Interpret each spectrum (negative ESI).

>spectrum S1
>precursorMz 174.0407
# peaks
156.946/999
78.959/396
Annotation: Best ion formula, uncertain: C6H8NO5-. Much of the strong signal is not assigned to this ion. The spectrum may be mixed. RT 16.9 min. Energy setting: 40.

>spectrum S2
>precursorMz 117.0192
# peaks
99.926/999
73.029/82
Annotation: Best ion formula, uncertain: C4H5O4-. The spectrum may be mixed. RT 17.0 min. Energy setting: 40.

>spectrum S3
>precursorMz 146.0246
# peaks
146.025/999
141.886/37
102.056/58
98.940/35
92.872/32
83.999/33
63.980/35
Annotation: Best ion formula, uncertain: C8H4NO2-. RT 17.1 min. Energy setting: 40.

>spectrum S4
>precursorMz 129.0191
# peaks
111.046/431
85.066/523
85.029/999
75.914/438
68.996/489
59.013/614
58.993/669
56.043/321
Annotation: Composition C5H5O4-; not identified further. The spectrum may be mixed. RT 17.0 min. Energy setting: 40.

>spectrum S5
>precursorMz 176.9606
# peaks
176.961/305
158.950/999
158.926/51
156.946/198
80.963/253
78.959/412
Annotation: Reads as inorganic or metal-containing ion. RT 17.0 min. Energy setting: 40.

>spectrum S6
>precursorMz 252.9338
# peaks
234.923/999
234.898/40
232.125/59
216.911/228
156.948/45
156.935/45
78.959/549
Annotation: Reads as inorganic or metal-containing ion. RT 17.0 min. Energy setting: 40.

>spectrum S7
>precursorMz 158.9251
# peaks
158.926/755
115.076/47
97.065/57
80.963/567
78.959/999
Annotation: Reads as inorganic or metal-containing ion. The spectrum may be mixed. RT 17.1 min. Energy setting: 40.

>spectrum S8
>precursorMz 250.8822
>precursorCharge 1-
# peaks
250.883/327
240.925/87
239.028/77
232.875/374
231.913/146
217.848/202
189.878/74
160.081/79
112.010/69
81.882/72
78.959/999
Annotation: Reads as inorganic or metal-containing ion. RT 17.1 min. Energy setting: 40.

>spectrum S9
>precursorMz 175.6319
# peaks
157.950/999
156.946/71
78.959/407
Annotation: Reads as inorganic or metal-containing ion. The spectrum may be mixed. RT 17.0 min. Energy setting: 40.

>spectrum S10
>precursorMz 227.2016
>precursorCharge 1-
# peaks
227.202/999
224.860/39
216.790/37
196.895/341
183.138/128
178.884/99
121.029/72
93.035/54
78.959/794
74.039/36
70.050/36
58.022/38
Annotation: Best ion formula, uncertain: C14H27O2-. Much of the strong signal is not assigned to this ion. RT 17.1 min. Energy setting: 40.

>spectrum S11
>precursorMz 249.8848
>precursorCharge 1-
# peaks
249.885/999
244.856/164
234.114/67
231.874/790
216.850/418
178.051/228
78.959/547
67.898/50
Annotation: Reads as inorganic or metal-containing ion. The spectrum may be mixed. RT 17.0 min. Energy setting: 40.

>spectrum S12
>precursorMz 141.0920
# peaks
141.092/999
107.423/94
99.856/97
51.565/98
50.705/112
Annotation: Composition C8H13O2-; not identified further. Possibly formed in the source. RT 17.0 min. Energy setting: 40.

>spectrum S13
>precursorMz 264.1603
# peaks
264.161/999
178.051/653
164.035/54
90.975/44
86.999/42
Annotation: Likely formula C15H23NO3 ([M-H]-, ion C15H22NO3-). RT 17.1 min. Energy setting: 40.
Assigned peaks: 164.035 = C8H6NO3- (loss of C7H16); 178.051 = C9H8NO3- (loss of C6H14); 264.161 = C15H22NO3- (precursor)

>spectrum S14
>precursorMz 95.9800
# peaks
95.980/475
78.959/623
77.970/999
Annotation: Reads as inorganic or metal-containing ion. RT 17.1 min. Energy setting: 40.

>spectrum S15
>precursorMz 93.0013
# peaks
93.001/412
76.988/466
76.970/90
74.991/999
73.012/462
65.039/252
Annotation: Best ion formula, uncertain: C2H5O2S-. This ion alone may not settle the call. The spectrum may be mixed. RT 16.9 min. Energy setting: 40.

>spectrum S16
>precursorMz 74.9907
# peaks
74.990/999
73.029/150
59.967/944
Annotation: Likely formula C2H4OS ([M-H]-, ion C2H3OS-). RT 17.1 min. Energy setting: 40.
Chance of each structure for C2H4OS [M-H]-: Thioacetic acid, CC(=O)S 55%; none of these 45%

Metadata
Instrument: Thermo Q Exactive HF-X Orbitrap
Preparation in this study: Tissue (10 mg) extracted in 80% methanol with heavy-labelled internal standards; HILIC ZIC-pHILIC pH 9; Q Exactive HF-X, positive/negative polarity switching, full MS; pooled QC injected regularly.
Method: data-dependent MS/MS, negative mode
Run type: pooled QC
Sample: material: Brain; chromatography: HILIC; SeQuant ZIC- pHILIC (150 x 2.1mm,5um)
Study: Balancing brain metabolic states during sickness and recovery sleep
